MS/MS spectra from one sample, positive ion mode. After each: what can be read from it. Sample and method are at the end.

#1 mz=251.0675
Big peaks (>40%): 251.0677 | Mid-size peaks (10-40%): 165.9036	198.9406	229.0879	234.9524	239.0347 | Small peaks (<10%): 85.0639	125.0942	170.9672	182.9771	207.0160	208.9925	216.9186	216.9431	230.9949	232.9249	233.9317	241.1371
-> Composition C14H12NaO3+; not identified further. This ion alone may not settle the call. Retention 72 s.

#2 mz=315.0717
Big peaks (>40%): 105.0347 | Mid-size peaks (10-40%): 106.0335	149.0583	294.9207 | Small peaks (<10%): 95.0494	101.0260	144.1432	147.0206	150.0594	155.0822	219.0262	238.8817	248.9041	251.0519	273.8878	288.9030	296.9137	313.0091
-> C14H11N4O5+; most likely C14H10N4O5 as [M+H]+. No structure assigned. This scan alone may not settle the call. Confidence 0.70. Retention 73 s.
Peak formulas, by exact mass: m/z 95.0494 C6H7O+ | m/z 105.0347 C7H5O+

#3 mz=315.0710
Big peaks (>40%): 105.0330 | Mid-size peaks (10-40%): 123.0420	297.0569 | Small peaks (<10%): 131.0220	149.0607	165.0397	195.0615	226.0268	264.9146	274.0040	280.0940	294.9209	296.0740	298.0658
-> Tentative composition C14H11N4O5+. This scan alone may not settle the call. Confidence 0.73. Retention 74 s.
Peak formulas, by exact mass: m/z 105.0330 C7H5O+ | m/z 165.0397 C6H5N4O2+

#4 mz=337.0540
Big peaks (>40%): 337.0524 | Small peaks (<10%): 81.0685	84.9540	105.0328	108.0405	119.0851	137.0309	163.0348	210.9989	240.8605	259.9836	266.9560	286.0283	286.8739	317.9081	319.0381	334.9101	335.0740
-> Composition C13H14NaO9+; not identified further. This ion alone may not settle the call. Retention 75 s.

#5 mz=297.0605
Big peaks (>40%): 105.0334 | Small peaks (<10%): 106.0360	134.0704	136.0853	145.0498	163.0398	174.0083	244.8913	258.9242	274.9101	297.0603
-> Tentative composition C13H13O8+. This scan alone may not settle the call. Confidence 0.78. Retention 75 s.
Peak formulas, by exact mass: m/z 105.0334 C7H5O+ | m/z 145.0498 C6H9O4+ | m/z 163.0398 C9H7O3+ | m/z 297.0603 C13H13O8+ (precursor)

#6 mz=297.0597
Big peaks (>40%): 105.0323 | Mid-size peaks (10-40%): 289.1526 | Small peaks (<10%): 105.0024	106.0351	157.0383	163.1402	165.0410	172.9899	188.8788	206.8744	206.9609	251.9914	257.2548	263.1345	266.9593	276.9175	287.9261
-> Tentative composition C13H13O8+. This scan alone may not settle the call. Confidence 0.80. Retention 76 s.
Peak formulas, by exact mass: m/z 105.0323 C7H5O+

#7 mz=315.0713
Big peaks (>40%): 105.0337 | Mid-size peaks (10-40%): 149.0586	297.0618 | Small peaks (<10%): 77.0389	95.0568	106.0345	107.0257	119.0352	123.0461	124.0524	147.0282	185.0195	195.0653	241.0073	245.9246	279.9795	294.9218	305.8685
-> Tentative composition C14H11N4O5+. This scan alone may not settle the call. Confidence 0.70. Retention 76 s.
Peak formulas, by exact mass: m/z 77.0389 C6H5+ | m/z 105.0337 C7H5O+ | m/z 119.0352 C5H3N4+ | m/z 185.0195 C6H5N2O5+ | m/z 297.0618 C14H9N4O4+ (loss of H2O)

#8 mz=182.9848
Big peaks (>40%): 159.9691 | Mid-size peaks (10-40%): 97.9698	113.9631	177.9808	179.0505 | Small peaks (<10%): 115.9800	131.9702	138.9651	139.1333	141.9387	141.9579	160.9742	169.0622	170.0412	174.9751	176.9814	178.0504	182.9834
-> Reads as inorganic or metal-containing ion. Confidence 0.80. Retention 77 s.

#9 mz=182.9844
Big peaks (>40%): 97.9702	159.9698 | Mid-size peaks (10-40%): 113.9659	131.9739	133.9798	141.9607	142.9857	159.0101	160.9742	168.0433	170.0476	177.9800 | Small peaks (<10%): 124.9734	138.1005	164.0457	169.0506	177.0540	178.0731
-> Reads as inorganic or metal-containing ion. Confidence 0.80. Retention 78 s.

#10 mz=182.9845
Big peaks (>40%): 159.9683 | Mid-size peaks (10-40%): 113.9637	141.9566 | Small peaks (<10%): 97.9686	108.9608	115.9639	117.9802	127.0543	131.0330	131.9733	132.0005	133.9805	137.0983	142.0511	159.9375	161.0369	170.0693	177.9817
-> Reads as inorganic or metal-containing ion. Confidence 0.80. Retention 80 s.

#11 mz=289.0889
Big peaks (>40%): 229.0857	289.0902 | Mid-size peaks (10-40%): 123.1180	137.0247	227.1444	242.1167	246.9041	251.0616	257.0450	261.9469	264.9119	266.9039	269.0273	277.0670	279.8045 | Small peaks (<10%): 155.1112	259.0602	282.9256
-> Small ions: 123.1180 C9H15+. No formula scored well. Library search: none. Retention 82 s.

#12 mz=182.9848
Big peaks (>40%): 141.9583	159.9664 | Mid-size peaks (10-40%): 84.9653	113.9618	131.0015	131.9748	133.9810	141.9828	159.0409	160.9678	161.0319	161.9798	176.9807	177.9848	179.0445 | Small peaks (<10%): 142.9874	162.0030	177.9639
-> Reads as inorganic or metal-containing ion. Confidence 0.80. Retention 82 s.

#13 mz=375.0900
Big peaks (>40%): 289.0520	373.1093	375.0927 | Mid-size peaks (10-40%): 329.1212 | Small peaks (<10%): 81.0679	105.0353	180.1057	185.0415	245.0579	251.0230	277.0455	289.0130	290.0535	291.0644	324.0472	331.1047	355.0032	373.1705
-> Tentative composition C15H19O11+. This scan alone may not settle the call. Much of the strong signal is not assigned to this ion. Retention 86 s.

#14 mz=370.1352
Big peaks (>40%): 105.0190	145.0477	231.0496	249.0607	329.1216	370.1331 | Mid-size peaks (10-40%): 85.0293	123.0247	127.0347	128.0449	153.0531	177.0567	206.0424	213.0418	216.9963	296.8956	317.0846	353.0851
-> Composition C13H24NO11+; not identified further. This scan alone may not settle the call. Much of the strong signal is not assigned to this ion. Retention 86 s.

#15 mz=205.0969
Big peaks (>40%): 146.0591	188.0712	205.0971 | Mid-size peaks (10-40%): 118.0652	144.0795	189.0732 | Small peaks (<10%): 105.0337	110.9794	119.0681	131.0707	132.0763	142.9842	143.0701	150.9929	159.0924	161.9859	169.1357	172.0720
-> Likely Tryptophan, NC(Cc1c[nH]c2ccccc12)C(=O)O (C11H12N2O2, [M+H]+). Likely class: Indoles and derivatives. Confidence 0.82. Retention 88 s.
Candidates for C11H12N2O2 [M+H]+, with the chance of each: Tryptophan, NC(Cc1c[nH]c2ccccc12)C(=O)O (0.82) | other (0.18)
Peak formulas, by exact mass: m/z 105.0337 C7H5O+ | m/z 118.0652 C8H8N+ (*c1c[nH]c2ccccc12) | m/z 144.0795 C10H10N+ (loss of CH3NO2) | m/z 146.0591 C9H8NO+ (loss of C2H5NO) | m/z 159.0924 C10H11N2+ tryptophan immonium | m/z 188.0712 C11H10NO2+ (loss of NH3) | m/z 205.0971 C11H13N2O2+ (precursor)

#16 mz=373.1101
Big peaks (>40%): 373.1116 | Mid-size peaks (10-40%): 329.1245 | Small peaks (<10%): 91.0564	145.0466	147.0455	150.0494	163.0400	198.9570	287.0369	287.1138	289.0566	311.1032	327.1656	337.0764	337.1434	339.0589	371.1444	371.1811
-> Tentative composition C14H22NaO10+. Retention 88 s.

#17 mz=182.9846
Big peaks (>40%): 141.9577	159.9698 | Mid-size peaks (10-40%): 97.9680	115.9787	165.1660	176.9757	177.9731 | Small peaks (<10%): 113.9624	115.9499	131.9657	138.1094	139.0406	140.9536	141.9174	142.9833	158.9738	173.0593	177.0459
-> Reads as inorganic or metal-containing ion. Confidence 0.80. Retention 88 s.

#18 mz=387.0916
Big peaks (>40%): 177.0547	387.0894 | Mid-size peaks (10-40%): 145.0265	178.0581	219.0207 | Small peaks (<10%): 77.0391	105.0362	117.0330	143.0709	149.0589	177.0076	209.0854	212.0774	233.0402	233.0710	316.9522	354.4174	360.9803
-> Tentative composition C16H19O11+. Confidence 0.55. Retention 88 s.
Peak formulas, by exact mass: m/z 77.0391 C6H5+ | m/z 117.0330 C8H5O+ | m/z 143.0709 C7H11O3+ | m/z 149.0589 C9H9O2+ | m/z 177.0547 C10H9O3+ | m/z 387.0894 C16H19O11+ (precursor)

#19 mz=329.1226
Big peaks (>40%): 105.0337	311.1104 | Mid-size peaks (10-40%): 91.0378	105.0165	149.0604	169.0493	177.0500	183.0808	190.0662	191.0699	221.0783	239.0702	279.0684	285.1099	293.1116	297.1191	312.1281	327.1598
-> Tentative composition C15H21O8+. This scan alone may not settle the call. Much of the strong signal is not assigned to this ion. Retention 91 s.

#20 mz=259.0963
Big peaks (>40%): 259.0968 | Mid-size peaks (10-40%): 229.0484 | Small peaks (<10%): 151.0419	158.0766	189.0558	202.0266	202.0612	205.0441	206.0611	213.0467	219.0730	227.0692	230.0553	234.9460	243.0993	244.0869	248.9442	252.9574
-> Composition C15H15O4+; not identified further. Retention 93 s.

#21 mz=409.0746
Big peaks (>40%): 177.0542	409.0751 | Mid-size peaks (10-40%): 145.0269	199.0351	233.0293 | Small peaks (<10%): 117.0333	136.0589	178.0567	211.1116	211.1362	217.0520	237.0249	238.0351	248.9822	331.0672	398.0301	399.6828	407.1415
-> Likely O-Feruloylgalactaric acid, COc1cc(C=CC(=O)OC(C(=O)O)C(O)C(O)C(O)C(=O)O)ccc1O (C16H18O11, [M+Na]+). Likely class: Organooxygen compounds. This scan alone may not settle the call. Confidence 0.80. Retention 93 s.
Candidates for C16H18O11 [M+Na]+, with the chance of each: O-Feruloylgalactaric acid, COc1cc(C=CC(=O)OC(C(=O)O)C(O)C(O)C(O)C(=O)O)ccc1O (0.80) | other (0.20)
Peak formulas, by exact mass: m/z 117.0333 C8H5O+ | m/z 177.0542 C10H9O3+ feruloyl acylium | m/z 199.0351 C10H8NaO3+ | m/z 233.0293 C8H9O8+ | m/z 237.0249 C7H9O9+ (*C(=O)OC(C(=O)O)C(O)C(O)C(O)C(=O)O) | m/z 331.0672 C13H15O10+ (loss of C3H3NaO) | m/z 409.0751 C16H18NaO11+ (precursor)

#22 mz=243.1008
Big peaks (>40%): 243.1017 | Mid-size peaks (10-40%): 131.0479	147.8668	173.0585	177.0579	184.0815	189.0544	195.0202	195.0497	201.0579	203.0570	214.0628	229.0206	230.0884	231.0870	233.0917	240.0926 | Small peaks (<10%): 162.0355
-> Composition C15H15O3+; not identified further. This scan alone may not settle the call. Much of the strong signal is not assigned to this ion. Retention 94 s.

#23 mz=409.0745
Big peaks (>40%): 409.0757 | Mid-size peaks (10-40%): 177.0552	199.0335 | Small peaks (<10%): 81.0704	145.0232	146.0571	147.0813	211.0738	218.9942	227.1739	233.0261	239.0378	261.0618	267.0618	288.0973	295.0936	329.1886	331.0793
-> Tentative composition C16H18NaO11+. This scan alone may not settle the call. Confidence 0.79. Retention 95 s.
Candidates for C16H18O11 [M+Na]+, with the chance of each: O-Feruloylgalactaric acid, COc1cc(C=CC(=O)OC(C(=O)O)C(O)C(O)C(O)C(=O)O)ccc1O (0.11) | other (0.89)
Peak formulas, by exact mass: m/z 81.0704 C6H9+ | m/z 147.0813 C10H11O+ | m/z 177.0552 C10H9O3+ | m/z 233.0261 C6H10NaO8+ | m/z 261.0618 C10H13O8+ | m/z 267.0618 C14H12NaO4+ | m/z 331.0793 C15H16NaO7+ (loss of CH2O4) | m/z 409.0757 C16H18NaO11+ (precursor)

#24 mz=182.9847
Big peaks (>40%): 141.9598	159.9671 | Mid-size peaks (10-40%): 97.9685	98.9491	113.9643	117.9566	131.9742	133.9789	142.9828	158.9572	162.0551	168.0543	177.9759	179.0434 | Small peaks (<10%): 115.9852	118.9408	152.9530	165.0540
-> Reads as inorganic or metal-containing ion. Confidence 0.80. Retention 95 s.

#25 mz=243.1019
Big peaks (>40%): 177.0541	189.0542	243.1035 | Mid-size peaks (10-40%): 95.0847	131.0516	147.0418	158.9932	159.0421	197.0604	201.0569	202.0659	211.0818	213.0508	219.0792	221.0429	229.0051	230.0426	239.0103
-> Composition C15H15O3+; not identified further. Much of the strong signal is not assigned to this ion. Retention 96 s.

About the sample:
Organism: Citrus sinensis
Instrument: maXis 4G
Study design: Ethanol extracts of sweet orange (Citrus sinensis) trees from Florida orchards were profiled by LC-MS to study citrus greening (HLB). Trees classed as survivors, sick or non-survivors were sampled across groves, rootstocks and scions, in leaf, budwood and root tissue over two years.
Preparation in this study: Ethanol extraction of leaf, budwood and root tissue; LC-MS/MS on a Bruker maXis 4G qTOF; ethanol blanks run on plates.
Setting: orchard grove
Strain: Parson Brown scion
Health: Survivor
Extract: ethanol
Genotype: rootstock Sour Orange
Material: Leaf
Disease rating: 1.5
Project: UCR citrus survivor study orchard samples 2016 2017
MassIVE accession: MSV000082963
